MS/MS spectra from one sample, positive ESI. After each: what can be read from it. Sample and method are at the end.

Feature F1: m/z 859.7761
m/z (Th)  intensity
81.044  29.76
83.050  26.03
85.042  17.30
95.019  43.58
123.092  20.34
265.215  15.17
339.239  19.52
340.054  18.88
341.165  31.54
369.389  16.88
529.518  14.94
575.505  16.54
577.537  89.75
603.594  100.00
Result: Ion formula probably C55H103O6+. Another ion of the same compound would help confirm this. Elutes at 43.7 min.

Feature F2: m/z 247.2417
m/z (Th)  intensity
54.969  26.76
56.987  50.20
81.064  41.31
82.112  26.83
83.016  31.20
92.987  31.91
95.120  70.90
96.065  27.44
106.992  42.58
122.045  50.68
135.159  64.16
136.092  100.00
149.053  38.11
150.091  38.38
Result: Unknown. Elutes at 43.7 min.

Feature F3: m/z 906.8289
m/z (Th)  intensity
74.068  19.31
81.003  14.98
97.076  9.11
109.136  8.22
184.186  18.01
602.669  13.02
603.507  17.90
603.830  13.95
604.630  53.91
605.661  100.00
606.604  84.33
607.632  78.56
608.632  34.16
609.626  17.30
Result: Unknown. Elutes at 43.7 min.

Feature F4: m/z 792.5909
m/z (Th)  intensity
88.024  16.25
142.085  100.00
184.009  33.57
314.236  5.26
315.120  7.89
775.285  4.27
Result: Likely the lipid PC O-38:6 (C46H82NO7P, [M+H]+). Elutes at 43.7 min.
Assigned peaks: 142.085 = C7H12NO2+

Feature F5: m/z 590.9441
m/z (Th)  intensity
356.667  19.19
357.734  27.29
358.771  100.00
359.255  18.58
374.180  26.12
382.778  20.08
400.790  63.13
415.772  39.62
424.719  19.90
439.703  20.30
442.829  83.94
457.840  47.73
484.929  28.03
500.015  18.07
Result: Likely inorganic or metal-containing ion. Elutes at 43.7 min.

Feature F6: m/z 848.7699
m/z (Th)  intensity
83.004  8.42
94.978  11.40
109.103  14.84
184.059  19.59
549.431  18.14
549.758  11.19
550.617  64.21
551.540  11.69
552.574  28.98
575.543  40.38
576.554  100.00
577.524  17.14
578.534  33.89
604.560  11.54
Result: Ion formula probably C53H102NO6+. Elutes at 43.8 min.

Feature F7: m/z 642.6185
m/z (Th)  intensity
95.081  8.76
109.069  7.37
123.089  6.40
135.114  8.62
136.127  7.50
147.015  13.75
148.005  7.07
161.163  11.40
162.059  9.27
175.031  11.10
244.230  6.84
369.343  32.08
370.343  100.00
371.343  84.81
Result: Ion formula probably C43H80NO2+. Some main peaks are unassigned, so the spectrum may be mixed. Elutes at 43.7 min.

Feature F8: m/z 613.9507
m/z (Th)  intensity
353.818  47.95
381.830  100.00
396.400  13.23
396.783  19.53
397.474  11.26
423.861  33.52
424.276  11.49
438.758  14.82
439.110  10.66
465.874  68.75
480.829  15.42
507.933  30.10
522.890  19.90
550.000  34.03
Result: Likely inorganic or metal-containing ion. Elutes at 43.7 min.

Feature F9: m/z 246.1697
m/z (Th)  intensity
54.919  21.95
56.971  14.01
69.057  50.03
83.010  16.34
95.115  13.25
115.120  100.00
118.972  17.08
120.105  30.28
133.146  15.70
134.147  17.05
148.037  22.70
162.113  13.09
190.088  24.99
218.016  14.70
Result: Ion formula probably C12H24NO4+. A better scan would help confirm this. Some main peaks are unassigned, so the spectrum may be mixed. Elutes at 43.7 min.

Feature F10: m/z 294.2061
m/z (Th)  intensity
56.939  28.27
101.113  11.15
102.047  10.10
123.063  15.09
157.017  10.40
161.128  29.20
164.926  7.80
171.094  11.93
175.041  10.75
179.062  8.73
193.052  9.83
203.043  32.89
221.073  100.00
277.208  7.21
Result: Ion formula probably C17H28NO3+. A better scan would help confirm this. Some main peaks are unassigned, so the spectrum may be mixed. Elutes at 43.7 min.

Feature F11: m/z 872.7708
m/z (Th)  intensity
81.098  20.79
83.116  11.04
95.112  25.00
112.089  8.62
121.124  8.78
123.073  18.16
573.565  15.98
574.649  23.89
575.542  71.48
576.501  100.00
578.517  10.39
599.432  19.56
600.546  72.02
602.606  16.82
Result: Ion formula probably C55H102NO6+. Elutes at 43.7 min.

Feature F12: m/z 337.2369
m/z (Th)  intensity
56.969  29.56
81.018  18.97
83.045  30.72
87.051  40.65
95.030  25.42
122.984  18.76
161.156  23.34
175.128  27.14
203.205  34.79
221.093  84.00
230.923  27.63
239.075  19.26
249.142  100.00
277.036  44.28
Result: Ion formula probably C20H33O4+. A better scan would help confirm this. Some main peaks are unassigned, so the spectrum may be mixed. Elutes at 43.7 min.

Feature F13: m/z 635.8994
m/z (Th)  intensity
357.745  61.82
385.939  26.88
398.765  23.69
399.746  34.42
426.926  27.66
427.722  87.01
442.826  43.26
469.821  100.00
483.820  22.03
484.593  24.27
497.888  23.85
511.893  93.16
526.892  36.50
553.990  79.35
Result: Likely inorganic or metal-containing ion. Elutes at 43.7 min.

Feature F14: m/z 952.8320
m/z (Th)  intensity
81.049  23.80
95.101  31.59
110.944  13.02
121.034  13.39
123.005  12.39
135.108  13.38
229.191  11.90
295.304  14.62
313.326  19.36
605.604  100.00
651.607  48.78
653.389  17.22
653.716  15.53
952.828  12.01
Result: Ion formula probably C61H110NO6+. Elutes at 43.8 min.

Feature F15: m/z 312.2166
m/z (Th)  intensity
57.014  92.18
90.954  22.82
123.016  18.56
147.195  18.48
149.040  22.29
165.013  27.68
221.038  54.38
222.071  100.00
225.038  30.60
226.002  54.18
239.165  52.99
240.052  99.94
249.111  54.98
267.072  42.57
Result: Ion formula probably C17H30NO4+. Another ion of the same compound would help confirm this. Some main peaks are unassigned, so the spectrum may be mixed. Elutes at 43.8 min.

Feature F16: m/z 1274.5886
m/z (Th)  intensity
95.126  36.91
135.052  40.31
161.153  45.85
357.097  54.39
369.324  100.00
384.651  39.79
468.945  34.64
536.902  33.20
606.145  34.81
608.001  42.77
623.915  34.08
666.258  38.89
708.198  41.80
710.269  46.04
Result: No confident match or formula. Elutes at 43.6 min.

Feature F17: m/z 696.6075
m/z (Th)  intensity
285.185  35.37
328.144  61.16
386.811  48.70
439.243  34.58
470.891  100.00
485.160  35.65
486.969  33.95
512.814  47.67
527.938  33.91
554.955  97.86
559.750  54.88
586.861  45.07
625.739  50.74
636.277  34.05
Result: Likely inorganic or metal-containing ion. Elutes at 43.6 min.

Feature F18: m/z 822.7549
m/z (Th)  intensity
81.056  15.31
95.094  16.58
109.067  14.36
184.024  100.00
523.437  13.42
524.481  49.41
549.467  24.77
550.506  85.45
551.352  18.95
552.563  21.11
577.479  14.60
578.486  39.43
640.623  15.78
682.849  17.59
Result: Ion formula probably C51H100NO6+. Elutes at 43.7 min.

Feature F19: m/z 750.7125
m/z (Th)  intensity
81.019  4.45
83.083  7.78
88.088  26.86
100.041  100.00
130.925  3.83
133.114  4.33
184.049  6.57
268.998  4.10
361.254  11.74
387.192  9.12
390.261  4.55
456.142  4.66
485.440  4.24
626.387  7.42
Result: Ion formula probably C51H92NO2+. A better scan would help confirm this. Some main peaks are unassigned, so the spectrum may be mixed. Elutes at 43.8 min.

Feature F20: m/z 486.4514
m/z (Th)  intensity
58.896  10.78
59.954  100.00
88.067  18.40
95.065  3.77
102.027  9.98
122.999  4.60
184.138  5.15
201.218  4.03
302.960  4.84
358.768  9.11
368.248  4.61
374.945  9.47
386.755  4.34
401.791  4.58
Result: Ion formula probably C29H60NO4+. Some main peaks are unassigned, so the spectrum may be mixed. Elutes at 43.7 min.

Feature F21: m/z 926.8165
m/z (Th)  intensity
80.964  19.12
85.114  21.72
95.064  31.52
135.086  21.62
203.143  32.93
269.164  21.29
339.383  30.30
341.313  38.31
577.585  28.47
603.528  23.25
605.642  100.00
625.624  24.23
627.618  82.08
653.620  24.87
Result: The ion is C59H108NO6+. Elutes at 43.7 min.

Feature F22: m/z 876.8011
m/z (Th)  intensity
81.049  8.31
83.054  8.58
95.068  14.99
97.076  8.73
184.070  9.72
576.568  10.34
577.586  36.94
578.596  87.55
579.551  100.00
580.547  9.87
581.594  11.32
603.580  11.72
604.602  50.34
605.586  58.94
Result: Ion formula probably C55H106NO6+. Elutes at 43.7 min.
Assigned peaks: 576.568 = C38H74NO2+; 604.602 = C40H78NO2+; 605.586 = C40H77O3+

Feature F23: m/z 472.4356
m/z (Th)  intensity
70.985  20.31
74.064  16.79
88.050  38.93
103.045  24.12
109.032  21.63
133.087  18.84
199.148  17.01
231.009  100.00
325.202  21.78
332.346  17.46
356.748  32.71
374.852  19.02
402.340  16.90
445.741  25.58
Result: Ion formula probably C28H58NO4+. A better scan would help confirm this. Some main peaks are unassigned, so the spectrum may be mixed. Elutes at 43.7 min.

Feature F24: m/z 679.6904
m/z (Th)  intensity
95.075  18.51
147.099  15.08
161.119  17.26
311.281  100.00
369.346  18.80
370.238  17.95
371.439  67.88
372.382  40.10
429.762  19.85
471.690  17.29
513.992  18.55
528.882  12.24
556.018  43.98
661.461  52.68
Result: Unknown. Elutes at 43.7 min.

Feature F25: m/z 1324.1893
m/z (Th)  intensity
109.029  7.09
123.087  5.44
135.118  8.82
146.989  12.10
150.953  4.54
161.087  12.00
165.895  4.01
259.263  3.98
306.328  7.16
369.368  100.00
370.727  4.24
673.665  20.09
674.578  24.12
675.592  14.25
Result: Ion formula probably C90H156NaO4+. Another ion of the same compound would help confirm this. Some main peaks are unassigned, so the spectrum may be mixed. Elutes at 43.8 min.

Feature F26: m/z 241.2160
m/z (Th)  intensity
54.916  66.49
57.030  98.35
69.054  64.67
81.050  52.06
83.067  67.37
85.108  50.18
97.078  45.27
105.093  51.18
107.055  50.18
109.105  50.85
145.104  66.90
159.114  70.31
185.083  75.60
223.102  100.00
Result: Unassigned. Elutes at 43.8 min.

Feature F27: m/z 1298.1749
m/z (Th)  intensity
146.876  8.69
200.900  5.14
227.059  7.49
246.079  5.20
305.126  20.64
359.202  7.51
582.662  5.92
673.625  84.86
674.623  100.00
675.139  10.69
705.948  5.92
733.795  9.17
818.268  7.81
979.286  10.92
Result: Ion formula probably C90H153O4+. Another ion of the same compound would help confirm this. Some main peaks are unassigned, so the spectrum may be mixed. Elutes at 43.8 min.

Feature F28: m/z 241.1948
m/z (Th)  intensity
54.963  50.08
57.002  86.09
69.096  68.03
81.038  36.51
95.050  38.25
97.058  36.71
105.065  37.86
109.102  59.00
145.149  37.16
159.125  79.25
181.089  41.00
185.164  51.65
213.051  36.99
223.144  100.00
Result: No annotation. Elutes at 43.7 min.

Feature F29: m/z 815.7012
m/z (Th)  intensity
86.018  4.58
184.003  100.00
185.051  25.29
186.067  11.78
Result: Ion formula probably C47H96N2O6P+. Elutes at 43.7 min.

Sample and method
Sample origin: Homo sapiens
Mass spectrometer: Orbitrap Eclipse
Study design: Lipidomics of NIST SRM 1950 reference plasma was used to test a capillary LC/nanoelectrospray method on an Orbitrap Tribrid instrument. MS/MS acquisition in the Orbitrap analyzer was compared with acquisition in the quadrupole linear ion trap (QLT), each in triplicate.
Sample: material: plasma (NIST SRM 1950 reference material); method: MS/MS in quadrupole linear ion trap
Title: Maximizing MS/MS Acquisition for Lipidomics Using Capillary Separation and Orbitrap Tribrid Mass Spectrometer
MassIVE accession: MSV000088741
